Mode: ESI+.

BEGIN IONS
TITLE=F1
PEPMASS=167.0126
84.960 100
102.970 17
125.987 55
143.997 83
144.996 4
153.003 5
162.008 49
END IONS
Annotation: Likely inorganic or metal-containing ion. RT = 14.7 min

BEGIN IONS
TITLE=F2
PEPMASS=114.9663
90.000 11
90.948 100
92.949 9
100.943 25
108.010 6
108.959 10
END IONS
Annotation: Likely inorganic or metal-containing ion. RT = 15.0 min

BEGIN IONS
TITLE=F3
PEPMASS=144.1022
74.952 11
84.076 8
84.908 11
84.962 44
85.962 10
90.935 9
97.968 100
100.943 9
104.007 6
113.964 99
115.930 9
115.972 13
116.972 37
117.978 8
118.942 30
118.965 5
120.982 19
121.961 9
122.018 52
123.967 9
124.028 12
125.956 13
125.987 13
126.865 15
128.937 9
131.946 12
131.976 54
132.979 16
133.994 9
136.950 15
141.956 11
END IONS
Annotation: Best ion formula, uncertain: C7H14NO2+. Much of the strong signal is not assigned to this ion. RT = 15.0 min

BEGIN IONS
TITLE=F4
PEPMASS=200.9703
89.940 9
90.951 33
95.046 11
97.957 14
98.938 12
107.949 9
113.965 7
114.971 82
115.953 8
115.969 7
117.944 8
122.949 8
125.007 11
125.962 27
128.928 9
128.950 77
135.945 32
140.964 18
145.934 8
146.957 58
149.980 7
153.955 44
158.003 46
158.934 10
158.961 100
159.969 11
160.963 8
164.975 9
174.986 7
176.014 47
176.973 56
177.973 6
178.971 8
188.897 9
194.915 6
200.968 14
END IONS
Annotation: Likely inorganic or metal-containing ion. RT = 15.0 min

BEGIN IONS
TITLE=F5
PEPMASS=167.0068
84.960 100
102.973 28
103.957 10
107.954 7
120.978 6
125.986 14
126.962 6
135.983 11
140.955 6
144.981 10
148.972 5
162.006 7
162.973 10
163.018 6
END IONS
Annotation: Likely inorganic or metal-containing ion. RT = 15.0 min

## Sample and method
Source: Citrus sinensis
Instrument: maXis 4G
Preparation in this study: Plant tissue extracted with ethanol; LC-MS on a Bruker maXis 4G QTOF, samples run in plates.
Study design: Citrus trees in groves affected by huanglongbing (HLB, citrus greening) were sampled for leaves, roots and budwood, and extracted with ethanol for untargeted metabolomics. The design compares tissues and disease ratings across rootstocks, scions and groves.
Health: Survivor
Material: Budwood
Strain: Parson Brown
Hlb disease rating: 1.5
Genotype: rootstock: Sour Orange
Study: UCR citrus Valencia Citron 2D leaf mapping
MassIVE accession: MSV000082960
